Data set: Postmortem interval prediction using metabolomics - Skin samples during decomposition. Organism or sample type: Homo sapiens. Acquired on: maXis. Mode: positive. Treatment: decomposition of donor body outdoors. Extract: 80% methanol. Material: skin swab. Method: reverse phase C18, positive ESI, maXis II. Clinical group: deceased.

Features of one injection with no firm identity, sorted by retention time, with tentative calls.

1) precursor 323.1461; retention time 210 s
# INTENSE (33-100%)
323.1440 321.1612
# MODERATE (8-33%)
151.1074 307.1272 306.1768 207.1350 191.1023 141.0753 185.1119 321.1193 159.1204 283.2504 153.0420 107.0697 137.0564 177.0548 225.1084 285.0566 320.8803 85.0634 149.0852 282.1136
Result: Small ions: 107.0697 C4H11O3+.

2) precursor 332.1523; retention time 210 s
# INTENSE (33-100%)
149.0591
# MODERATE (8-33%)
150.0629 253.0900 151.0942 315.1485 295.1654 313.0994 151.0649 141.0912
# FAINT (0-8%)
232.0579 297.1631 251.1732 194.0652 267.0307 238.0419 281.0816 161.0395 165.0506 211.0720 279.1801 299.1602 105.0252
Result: Composition C18H22NO5+; not identified further. A better scan would help confirm this.
Fragment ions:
- 141.0912: C8H13O2+
- 149.0591: C9H9O2+

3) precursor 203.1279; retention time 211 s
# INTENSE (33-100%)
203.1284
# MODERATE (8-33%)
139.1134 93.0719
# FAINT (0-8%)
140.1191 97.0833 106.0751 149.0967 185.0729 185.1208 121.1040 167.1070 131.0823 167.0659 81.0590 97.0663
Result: Best ion formula, uncertain: C10H19O4+.

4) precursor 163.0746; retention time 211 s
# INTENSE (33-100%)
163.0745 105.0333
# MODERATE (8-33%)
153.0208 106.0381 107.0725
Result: Likely formula C10H10O2 ([M+H]+, ion C10H11O2+).
Ranked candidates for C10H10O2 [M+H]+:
- Benzoylacetone, CC(=O)CC(=O)c1ccccc1 (0.30)
- Allyl benzoate, C=CCOC(=O)c1ccccc1 (0.12)
- 1-(7-methoxycyclohepta-1,3,4,6-tetraen-1-yl)ethanone, COC1=CC=C=CC=C1C(C)=O (0.08)
- not listed (0.50)
Fragment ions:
- 105.0333: C7H5O+
- 163.0745: C10H11O2+ (precursor)

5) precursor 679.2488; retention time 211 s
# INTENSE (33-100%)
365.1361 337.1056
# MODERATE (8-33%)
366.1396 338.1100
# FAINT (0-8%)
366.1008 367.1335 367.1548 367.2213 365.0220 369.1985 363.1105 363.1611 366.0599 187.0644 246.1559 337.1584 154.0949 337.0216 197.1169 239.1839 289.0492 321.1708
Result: Best ion formula, uncertain: C35H35N8O5S+. A better scan would help confirm this.
Ranked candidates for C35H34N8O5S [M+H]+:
- [C-]#[N+]C(=Cc1cc2c(s1)-c1ccc(N(C)CCOC(=O)NCc3ccc(COc4nc(N)nc5nc[nH]c45)cc3)cc1C2(C)C)C(=O)OC (0.18)
- COC(=O)C(C#N)=Cc1cc2c(s1)-c1ccc(N(C)CCOC(=O)NCc3ccc(COc4nc(N)nc5nc[nH]c45)cc3)cc1C2(C)C (0.10)
- not listed (0.72)

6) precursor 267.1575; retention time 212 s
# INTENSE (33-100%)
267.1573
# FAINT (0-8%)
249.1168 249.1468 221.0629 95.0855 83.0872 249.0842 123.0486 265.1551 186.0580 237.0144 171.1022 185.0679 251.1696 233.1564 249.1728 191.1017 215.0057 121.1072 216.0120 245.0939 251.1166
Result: Best ion formula, uncertain: C15H23O4+. A better scan would help confirm this.

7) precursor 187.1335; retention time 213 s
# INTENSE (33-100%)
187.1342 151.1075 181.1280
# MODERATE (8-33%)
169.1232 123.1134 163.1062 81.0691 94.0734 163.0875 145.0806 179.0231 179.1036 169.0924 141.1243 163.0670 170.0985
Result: Composition C10H19O3+; not identified further. A better scan would help confirm this. Much of the strong signal is not assigned to this ion.

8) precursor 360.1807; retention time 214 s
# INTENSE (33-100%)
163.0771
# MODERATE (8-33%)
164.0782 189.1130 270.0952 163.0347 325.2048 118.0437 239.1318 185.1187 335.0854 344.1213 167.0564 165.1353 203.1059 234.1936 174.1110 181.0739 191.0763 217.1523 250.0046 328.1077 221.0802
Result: Likely formula C20H25NO5 ([M+H]+, ion C20H26NO5+). A better scan would help confirm this.
Fragment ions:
- 163.0771: C10H11O2+
- 174.1110: C8H16NO3+
- 185.1187: C10H17O3+
- 189.1130: C9H17O4+
- 203.1059: C13H15O2+
- 221.0802: C12H13O4+

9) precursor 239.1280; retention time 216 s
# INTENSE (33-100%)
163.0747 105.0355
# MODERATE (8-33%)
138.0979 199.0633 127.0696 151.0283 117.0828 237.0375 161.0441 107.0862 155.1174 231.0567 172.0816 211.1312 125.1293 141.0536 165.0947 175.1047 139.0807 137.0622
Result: Composition C13H19O4+; not identified further. A better scan would help confirm this. Much of the strong signal is not assigned to this ion.

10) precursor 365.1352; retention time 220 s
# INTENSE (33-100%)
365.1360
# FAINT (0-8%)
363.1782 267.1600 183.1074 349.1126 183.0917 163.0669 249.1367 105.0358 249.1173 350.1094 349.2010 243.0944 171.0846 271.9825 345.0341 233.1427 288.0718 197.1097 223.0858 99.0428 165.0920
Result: Composition C20H22NaO5+; not identified further. Another ion of the same compound would help confirm this.

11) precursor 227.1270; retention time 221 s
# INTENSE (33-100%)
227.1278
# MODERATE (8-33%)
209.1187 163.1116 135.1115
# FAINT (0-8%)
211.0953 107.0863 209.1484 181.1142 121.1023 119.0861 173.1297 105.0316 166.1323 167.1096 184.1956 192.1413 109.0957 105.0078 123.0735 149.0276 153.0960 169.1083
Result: Best ion formula, uncertain: C12H19O4+.

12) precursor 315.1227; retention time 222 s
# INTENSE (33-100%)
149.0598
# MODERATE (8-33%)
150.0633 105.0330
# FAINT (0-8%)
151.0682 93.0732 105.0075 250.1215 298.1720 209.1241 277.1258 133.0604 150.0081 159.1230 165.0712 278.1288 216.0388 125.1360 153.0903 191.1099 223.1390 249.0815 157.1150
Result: Likely Diethylene glycol dibenzoate, O=C(OCCOCCOC(=O)c1ccccc1)c1ccccc1 (C18H18O5, [M+H]+). A better scan would help confirm this.
Ranked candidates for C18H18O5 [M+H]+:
- Diethylene glycol dibenzoate, O=C(OCCOCCOC(=O)c1ccccc1)c1ccccc1 (0.87)
- not listed (0.13)
Fragment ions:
- 105.0330: C7H5O+ benzoyl
- 149.0598: C9H9O2+

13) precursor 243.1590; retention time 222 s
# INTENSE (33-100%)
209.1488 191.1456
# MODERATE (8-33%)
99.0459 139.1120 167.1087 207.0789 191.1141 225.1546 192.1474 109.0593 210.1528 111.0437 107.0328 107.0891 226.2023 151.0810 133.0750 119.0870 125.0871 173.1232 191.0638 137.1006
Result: Best ion formula, uncertain: C13H23O4+. A better scan would help confirm this. Much of the strong signal is not assigned to this ion.

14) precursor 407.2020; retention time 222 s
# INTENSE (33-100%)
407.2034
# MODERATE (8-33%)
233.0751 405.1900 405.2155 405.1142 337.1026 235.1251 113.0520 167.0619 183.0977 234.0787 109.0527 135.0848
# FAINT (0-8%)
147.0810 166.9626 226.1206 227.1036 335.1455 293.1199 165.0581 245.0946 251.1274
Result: Unassigned.

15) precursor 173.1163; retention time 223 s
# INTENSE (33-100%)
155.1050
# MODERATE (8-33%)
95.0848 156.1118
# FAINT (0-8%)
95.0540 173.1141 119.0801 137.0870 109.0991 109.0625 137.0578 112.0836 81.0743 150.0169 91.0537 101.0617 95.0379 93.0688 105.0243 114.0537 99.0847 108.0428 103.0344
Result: Likely formula C9H16O3 ([M+H]+, ion C9H17O3+). A better scan would help confirm this.
Ranked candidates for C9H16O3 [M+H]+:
- 4-oxononanoic acid, CCCCCC(=O)CCC(=O)O (0.18)
- 6-(2-hydroxybutyl)oxan-2-one, CCC(O)CC1CCCC(=O)O1 (0.05)
- not listed (0.77)
Fragment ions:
- 95.0848: C7H11+
- 155.1050: C9H15O2+

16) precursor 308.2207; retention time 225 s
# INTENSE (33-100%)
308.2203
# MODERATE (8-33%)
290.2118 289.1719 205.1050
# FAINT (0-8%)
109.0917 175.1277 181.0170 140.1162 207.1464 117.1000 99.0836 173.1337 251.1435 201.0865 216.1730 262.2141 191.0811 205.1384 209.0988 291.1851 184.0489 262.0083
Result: Best ion formula, uncertain: C18H30NO3+.

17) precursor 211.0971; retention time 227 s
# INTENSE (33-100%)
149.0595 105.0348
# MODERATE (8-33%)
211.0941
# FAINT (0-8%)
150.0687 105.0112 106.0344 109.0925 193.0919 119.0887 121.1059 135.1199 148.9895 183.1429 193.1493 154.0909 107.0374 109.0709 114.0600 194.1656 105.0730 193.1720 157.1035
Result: Likely 2-(2-Hydroxyethoxy)ethyl benzoate, O=C(OCCOCCO)c1ccccc1 (C11H14O4, [M+H]+). Likely class: Benzene and substituted derivatives. A better scan would help confirm this.
Ranked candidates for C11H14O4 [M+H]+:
- 2-(2-Hydroxyethoxy)ethyl benzoate, O=C(OCCOCCO)c1ccccc1 (0.77)
- not listed (0.23)
Fragment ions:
- 105.0348: C7H5O+ benzoyl
- 149.0595: C9H9O2+

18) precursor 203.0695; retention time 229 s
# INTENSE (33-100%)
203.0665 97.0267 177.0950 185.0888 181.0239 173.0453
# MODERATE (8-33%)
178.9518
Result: Best ion formula, uncertain: C10H12NaO3+. Another ion of the same compound would help confirm this.

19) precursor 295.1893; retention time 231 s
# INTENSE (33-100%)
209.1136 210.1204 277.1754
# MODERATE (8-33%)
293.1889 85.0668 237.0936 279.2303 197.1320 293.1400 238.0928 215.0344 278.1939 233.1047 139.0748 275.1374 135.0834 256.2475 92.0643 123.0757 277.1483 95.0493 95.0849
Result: Best ion formula, uncertain: C17H27O4+. A better scan would help confirm this. Much of the strong signal is not assigned to this ion.

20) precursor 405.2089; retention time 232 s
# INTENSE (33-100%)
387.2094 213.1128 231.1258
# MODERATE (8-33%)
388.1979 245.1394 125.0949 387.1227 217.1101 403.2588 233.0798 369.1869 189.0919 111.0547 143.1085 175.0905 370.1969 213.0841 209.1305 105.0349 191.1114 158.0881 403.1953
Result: Neutral losses: 2 H2O to 369.1869. Small ions: 143.1085 C8H15O2+.

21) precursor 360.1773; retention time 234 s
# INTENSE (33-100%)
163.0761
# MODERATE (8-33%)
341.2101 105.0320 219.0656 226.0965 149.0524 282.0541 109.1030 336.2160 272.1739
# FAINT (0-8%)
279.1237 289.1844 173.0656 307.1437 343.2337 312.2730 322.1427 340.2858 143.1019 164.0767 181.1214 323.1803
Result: Tentatively Di(propylene glycol) dibenzoate, CC(COCC(C)OC(=O)c1ccccc1)OC(=O)c1ccccc1 (C20H22O5, [M+NH4]+). Likely class: Benzene and substituted derivatives. A better scan would help confirm this.
Ranked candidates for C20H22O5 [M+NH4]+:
- Di(propylene glycol) dibenzoate, CC(COCC(C)OC(=O)c1ccccc1)OC(=O)c1ccccc1 (0.56)
- 2-(2-benzoyloxypropoxy)propyl benzoate, CC(COC(=O)c1ccccc1)OCC(C)OC(=O)c1ccccc1 (0.10)
- 2-(1-benzoyloxypropan-2-yloxy)propyl benzoate, CC(COC(=O)c1ccccc1)OC(C)COC(=O)c1ccccc1 (0.05)
- 3-(3-benzoyloxypropoxy)propyl benzoate, O=C(OCCCOCCCOC(=O)c1ccccc1)c1ccccc1 (0.04)
- not listed (0.25)
Fragment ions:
- 105.0320: C7H5O+
- 109.1030: C8H13+
- 163.0761: C10H11O2+
- 181.1214: C11H17O2+
- 219.0656: C12H11O4+
- 279.1237: C15H19O5+

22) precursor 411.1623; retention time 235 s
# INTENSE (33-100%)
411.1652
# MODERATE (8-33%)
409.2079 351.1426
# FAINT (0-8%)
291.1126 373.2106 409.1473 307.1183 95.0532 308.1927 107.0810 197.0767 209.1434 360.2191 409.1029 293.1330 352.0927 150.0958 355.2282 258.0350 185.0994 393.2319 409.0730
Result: Neutral losses: C3H9N to 352.0927, C2H4O2 to 351.1426.
